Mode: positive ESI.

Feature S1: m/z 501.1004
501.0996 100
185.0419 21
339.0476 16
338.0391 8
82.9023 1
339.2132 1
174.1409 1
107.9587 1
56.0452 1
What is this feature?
Tentatively Isorhamnetin-3-O-glucoside, COc1cc(-c2oc3cc(O)cc(O)c3c(=O)c2OC2OC(CO)C(O)C(O)C2O)ccc1O or a related isomer (C22H22O12, [M+Na]+). Class: Flavonoids. Estimated probability 0.65. It comes off at 287 s.
Annotated peaks: m/z 501.0996 C22H22NaO12+ precursor | m/z 339.0476 C16H12NaO7+ | m/z 338.0391 C16H11NaO7+• | m/z 185.0419 C6H10NaO5+
Ranked candidates for C22H22O12 [M+Na]+: Isorhamnetin-3-O-glucoside, COc1cc(-c2oc3cc(O)cc(O)c3c(=O)c2OC2OC(CO)C(O)C(O)C2O)ccc1O: 0.65 | Rhamnetin 3-galactoside, COc1cc(O)c2c(=O)c(OC3OC(CO)C(O)C(O)C3O)c(-c3ccc(O)c(O)c3)oc2c1: 0.20 | not listed: 0.15

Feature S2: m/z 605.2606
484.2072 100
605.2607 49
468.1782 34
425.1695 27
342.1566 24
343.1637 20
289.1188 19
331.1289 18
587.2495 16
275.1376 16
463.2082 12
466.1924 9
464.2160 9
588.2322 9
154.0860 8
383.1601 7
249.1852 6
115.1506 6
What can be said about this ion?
Mass differences fit H2O to 587.2495. Ranked ion formulas (unconfirmed): C23H47N2O12P2+ 0.58; C32H37N4O8+ 0.38. Top candidate: [M+H]+ of C23H46N2O12P2. Assuming C23H47N2O12P2+: fragment formulas: 588.2322 C23H44NO12P2+, 587.2495 C23H45N2O11P2+, 484.2072 C16H40NO11P2+, 464.2160 C17H40NO9P2+, 463.2082 C21H36O9P+, 343.1637 C12H28N2O7P+, 342.1566 C16H24NO7+, 331.1289 C17H19N2O5+, 275.1376 C8H24N2O6P+, 249.1852 C16H25O2+, 154.0860 C8H12NO2+. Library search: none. It comes off at 286 s.

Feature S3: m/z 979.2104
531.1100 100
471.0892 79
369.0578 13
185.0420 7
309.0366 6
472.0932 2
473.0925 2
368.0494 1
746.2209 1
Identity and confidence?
Ion formula probably C44H44NaO24+. Much of the strong signal is not assigned to this ion. It comes off at 287 s.

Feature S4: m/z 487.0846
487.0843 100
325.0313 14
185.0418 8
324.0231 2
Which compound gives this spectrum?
Tentatively Hyperoside, O=c1c(OC2OC(CO)C(O)C(O)C2O)c(-c2ccc(O)c(O)c2)oc2cc(O)cc(O)c12 or a related isomer (C21H20O12, [M+Na]+). Class: Flavonoids. Estimated probability 0.65. It comes off at 272 s.
Annotated peaks: m/z 487.0843 C21H20NaO12+ precursor | m/z 325.0313 C15H10NaO7+ | m/z 324.0231 C15H9NaO7+• | m/z 185.0418 C6H10NaO5+
Ranked candidates for C21H20O12 [M+Na]+: Hyperoside, O=c1c(OC2OC(CO)C(O)C(O)C2O)c(-c2ccc(O)c(O)c2)oc2cc(O)cc(O)c12: 0.65 | Isoquercitroside, O=c1c(OC2OC(C(O)CO)C(O)C2O)c(-c2ccc(O)c(O)c2)oc2cc(O)cc(O)c12: 0.08 | not listed: 0.27

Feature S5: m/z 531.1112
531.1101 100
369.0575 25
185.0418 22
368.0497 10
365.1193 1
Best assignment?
[M+Na]+ of C23H24O13; probably Syringetin-3-O-glucoside, COc1cc(-c2oc3cc(O)cc(O)c3c(=O)c2OC2OC(CO)C(O)C(O)C2O)cc(OC)c1O or a near isomer. Class: Flavonoids. Estimated probability 0.83. It comes off at 285 s.
Annotated peaks: m/z 531.1101 C23H24NaO13+ precursor | m/z 369.0575 C17H14NaO8+ | m/z 368.0497 C17H13NaO8+• | m/z 185.0418 C6H10NaO5+
Ranked candidates for C23H24O13 [M+Na]+: Syringetin-3-O-glucoside, COc1cc(-c2oc3cc(O)cc(O)c3c(=O)c2OC2OC(CO)C(O)C(O)C2O)cc(OC)c1O: 0.08 | eupatolitin 3-glucoside, COc1cc2oc(-c3ccc(O)c(O)c3)c(OC3OC(CO)C(O)C(O)C3O)c(=O)c2c(O)c1OC: 0.04 | not listed: 0.88

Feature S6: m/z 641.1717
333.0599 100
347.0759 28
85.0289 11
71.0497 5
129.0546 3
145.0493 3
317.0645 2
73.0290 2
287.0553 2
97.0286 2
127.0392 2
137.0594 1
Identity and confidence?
Tentatively COc1cc2oc(-c3ccc(O)c(O)c3)c(OC3OC(COC4OC(C)C(O)C(O)C4O)C(O)C(O)C3O)c(=O)c2c(O)c1O or a related isomer (C28H32O17, [M+H]+). Class: Flavonoids. Estimated probability 0.52. It comes off at 267 s.
Annotated peaks: m/z 347.0759 C17H15O8+ | m/z 333.0599 C16H13O8+ | m/z 85.0289 C4H5O2+ | m/z 71.0497 C4H7O+

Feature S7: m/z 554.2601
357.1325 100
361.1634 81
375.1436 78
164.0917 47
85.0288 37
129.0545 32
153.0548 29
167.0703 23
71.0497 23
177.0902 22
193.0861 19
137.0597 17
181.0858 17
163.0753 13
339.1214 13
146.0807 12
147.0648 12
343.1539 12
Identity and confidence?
Ion formula probably C27H40NO11+. Estimated probability 0.90. It comes off at 290 s.
Annotated peaks: m/z 375.1436 C20H23O7+ | m/z 361.1634 C20H25O6+ | m/z 343.1539 C20H23O5+ | m/z 193.0861 C11H13O3+ | m/z 181.0858 C10H13O3+ | m/z 177.0902 C11H13O2+ | m/z 167.0703 C9H11O3+ | m/z 164.0917 C6H14NO4+ | m/z 163.0753 C10H11O2+ | m/z 153.0548 C8H9O3+ | m/z 147.0648 C6H11O4+ | m/z 137.0597 C8H9O2+ | m/z 129.0545 C6H9O3+ | m/z 85.0288 C4H5O2+ | m/z 71.0497 C4H7O+

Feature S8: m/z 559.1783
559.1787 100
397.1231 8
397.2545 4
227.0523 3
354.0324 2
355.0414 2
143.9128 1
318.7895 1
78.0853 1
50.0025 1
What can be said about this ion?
Ion formula probably C26H32NaO12+. A better scan would help confirm this. It comes off at 295 s.

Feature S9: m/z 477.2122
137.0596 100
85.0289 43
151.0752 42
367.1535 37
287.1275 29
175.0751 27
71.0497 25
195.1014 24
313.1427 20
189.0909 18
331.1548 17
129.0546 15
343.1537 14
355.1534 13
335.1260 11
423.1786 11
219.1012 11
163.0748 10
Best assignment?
Likely formula C25H32O9 ([M+H]+, ion C25H33O9+). Estimated probability 0.85. It comes off at 287 s.
Annotated peaks: m/z 423.1786 C25H27O6+ (loss of 3 H2O) | m/z 367.1535 C22H23O5+ | m/z 355.1534 C21H23O5+ | m/z 343.1537 C20H23O5+ | m/z 331.1548 C19H23O5+ | m/z 313.1427 C19H21O4+ | m/z 287.1275 C17H19O4+ | m/z 219.1012 C13H15O3+ | m/z 195.1014 C11H15O3+ | m/z 189.0909 C12H13O2+ | m/z 175.0751 C11H11O2+ | m/z 163.0748 C10H11O2+ | m/z 151.0752 C9H11O2+ | m/z 137.0596 C8H9O2+ | m/z 129.0546 C6H9O3+ | m/z 85.0289 C4H5O2+ | m/z 71.0497 C4H7O+

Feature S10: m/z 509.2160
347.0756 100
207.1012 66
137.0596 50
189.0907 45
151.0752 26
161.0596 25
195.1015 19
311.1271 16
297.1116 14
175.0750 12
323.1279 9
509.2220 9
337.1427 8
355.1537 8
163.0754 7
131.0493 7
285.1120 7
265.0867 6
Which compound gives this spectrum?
Likely formula C29H32O8 ([M+H]+, ion C29H33O8+). Estimated probability 0.82. It comes off at 280 s.
Annotated peaks: m/z 509.2220 C29H33O8+ precursor | m/z 355.1537 C21H23O5+ | m/z 347.0756 C17H15O8+ | m/z 337.1427 C21H21O4+ | m/z 323.1279 C20H19O4+ | m/z 311.1271 C19H19O4+ | m/z 297.1116 C18H17O4+ | m/z 285.1120 C17H17O4+ | m/z 265.0867 C17H13O3+ | m/z 207.1012 C12H15O3+ | m/z 195.1015 C11H15O3+ | m/z 189.0907 C12H13O2+ | m/z 175.0750 C11H11O2+ | m/z 163.0754 C10H11O2+ | m/z 161.0596 C10H9O2+ | m/z 151.0752 C9H11O2+ | m/z 137.0596 C8H9O2+ | m/z 131.0493 C9H7O+

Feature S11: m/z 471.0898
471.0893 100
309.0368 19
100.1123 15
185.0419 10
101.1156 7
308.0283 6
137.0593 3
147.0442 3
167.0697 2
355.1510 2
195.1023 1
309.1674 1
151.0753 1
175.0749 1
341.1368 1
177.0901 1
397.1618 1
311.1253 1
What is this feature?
Tentatively Kaempferol-3-O-glucoside, O=c1c(OC2OC(CO)C(O)C(O)C2O)c(-c2ccc(O)cc2)oc2cc(O)cc(O)c12 or a related isomer (C21H20O11, [M+Na]+). Class: Flavonoids. Estimated probability 0.69. It comes off at 288 s.
Annotated peaks: m/z 471.0893 C21H20NaO11+ precursor | m/z 309.0368 C15H10NaO6+ | m/z 308.0283 C15H9NaO6+• | m/z 195.1023 C11H15O3+ | m/z 185.0419 C6H10NaO5+ | m/z 175.0749 C11H11O2+ | m/z 167.0697 C9H11O3+ | m/z 151.0753 C9H11O2+ | m/z 147.0442 C9H7O2+ | m/z 137.0593 C8H9O2+
Ranked candidates for C21H20O11 [M+Na]+: Kaempferol-3-O-glucoside, O=c1c(OC2OC(CO)C(O)C(O)C2O)c(-c2ccc(O)cc2)oc2cc(O)cc(O)c12: 0.69 | kaempferol 3-O-glucofuranoside, O=c1c(OC2OC(C(O)CO)C(O)C2O)c(-c2ccc(O)cc2)oc2cc(O)cc(O)c12: 0.03 | not listed: 0.28

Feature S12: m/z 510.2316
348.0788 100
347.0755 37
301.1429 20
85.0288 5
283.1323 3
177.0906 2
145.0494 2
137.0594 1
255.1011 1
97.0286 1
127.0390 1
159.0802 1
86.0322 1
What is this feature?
Ion formula probably C25H36NO10+. A better scan would help confirm this. Much of the strong signal is not assigned to this ion. It comes off at 286 s.

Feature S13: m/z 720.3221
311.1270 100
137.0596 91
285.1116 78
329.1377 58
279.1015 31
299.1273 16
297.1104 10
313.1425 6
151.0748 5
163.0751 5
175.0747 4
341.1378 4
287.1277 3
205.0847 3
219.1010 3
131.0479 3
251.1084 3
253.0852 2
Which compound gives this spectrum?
Likely formula C36H46O14 ([M+NH4]+, ion C36H50NO14+). Estimated probability 0.89. It comes off at 295 s.
Annotated peaks: m/z 329.1377 C19H21O5+ | m/z 313.1425 C19H21O4+ | m/z 311.1270 C19H19O4+ | m/z 299.1273 C18H19O4+ | m/z 285.1116 C17H17O4+ | m/z 279.1015 C18H15O3+ | m/z 175.0747 C11H11O2+ | m/z 163.0751 C10H11O2+ | m/z 151.0748 C9H11O2+ | m/z 137.0596 C8H9O2+

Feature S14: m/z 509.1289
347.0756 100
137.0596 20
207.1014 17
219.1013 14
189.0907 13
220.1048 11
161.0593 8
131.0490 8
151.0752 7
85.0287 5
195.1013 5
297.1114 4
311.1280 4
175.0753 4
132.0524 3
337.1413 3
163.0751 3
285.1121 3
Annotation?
Tentatively Syringetin-3-O-glucoside, COc1cc(-c2oc3cc(O)cc(O)c3c(=O)c2OC2OC(CO)C(O)C(O)C2O)cc(OC)c1O or a related isomer (C23H24O13, [M+H]+). Estimated probability 0.55. It comes off at 278 s.
Annotated peaks: m/z 347.0756 C17H15O8+ | m/z 297.1114 C18H17O4+ | m/z 219.1013 C13H15O3+ | m/z 207.1014 C12H15O3+ | m/z 195.1013 C11H15O3+ | m/z 189.0907 C12H13O2+ | m/z 161.0593 C10H9O2+ | m/z 151.0752 C9H11O2+ | m/z 137.0596 C8H9O2+ | m/z 131.0490 C9H7O+ | m/z 85.0287 C4H5O2+
Ranked candidates for C23H24O13 [M+H]+: Syringetin-3-O-glucoside, COc1cc(-c2oc3cc(O)cc(O)c3c(=O)c2OC2OC(CO)C(O)C(O)C2O)cc(OC)c1O: 0.16 | not listed: 0.84

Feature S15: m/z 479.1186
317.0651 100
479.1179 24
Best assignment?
The ion is C22H23O12+. Class: Flavonoids. A better scan would help confirm this. Estimated probability 0.97. It comes off at 297 s.
Annotated peaks: m/z 479.1179 C22H23O12+ precursor | m/z 317.0651 C16H13O7+

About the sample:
Organism or sample type: Larix laricina
MS platform: Orbitrap Fusion
Setting: botanical garden, adult live plants
Material: leaf
Data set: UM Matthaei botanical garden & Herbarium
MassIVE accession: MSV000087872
